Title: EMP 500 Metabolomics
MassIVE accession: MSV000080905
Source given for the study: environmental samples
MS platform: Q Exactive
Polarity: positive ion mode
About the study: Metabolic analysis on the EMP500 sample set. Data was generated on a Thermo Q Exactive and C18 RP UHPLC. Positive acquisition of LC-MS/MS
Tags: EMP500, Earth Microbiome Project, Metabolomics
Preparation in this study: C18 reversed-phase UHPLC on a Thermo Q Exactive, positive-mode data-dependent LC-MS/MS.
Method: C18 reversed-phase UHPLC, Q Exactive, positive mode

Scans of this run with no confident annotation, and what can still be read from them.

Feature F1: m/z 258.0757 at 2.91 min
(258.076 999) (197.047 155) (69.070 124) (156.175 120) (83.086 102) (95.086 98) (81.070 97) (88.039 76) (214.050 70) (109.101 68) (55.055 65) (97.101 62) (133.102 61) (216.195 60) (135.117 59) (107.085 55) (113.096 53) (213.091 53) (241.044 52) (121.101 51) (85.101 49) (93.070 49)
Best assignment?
Small ions: 133.102 C10H13+, 95.086 C7H11+, 93.070 C7H9+, 88.039 C3H6NO2+, 83.086 C6H11+, 81.070 C6H9+, 69.070 C5H9+, 55.055 C4H7+. No formula scored well. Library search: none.

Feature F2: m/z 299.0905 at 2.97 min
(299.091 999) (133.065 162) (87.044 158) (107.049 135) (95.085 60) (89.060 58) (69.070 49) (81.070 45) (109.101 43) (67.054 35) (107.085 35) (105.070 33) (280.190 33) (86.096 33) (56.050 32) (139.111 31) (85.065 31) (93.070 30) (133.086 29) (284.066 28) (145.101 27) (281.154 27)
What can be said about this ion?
Small ions: 145.101 C11H13+, 109.101 C8H13+, 107.085 C8H11+, 105.070 C8H9+, 95.085 C7H11+, 93.070 C7H9+, 89.060 C4H9O2+, 87.044 C4H7O2+, 86.096 C5H12N+, 81.070 C6H9+, 69.070 C5H9+, 67.054 C5H7+, 56.050 C3H6N+. Commonly read as 89.060 (polyethylene glycol unit), 86.096 (leucine or isoleucine immonium), though other structures fit. No formula scored well. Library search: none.

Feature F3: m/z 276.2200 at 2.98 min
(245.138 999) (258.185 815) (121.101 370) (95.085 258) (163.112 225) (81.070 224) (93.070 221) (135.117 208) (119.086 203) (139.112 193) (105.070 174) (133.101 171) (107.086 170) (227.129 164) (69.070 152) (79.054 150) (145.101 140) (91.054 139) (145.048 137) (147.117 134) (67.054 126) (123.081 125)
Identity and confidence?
Small ions: 69.070 C5H9+, 67.054 C5H7+. No formula scored well. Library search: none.
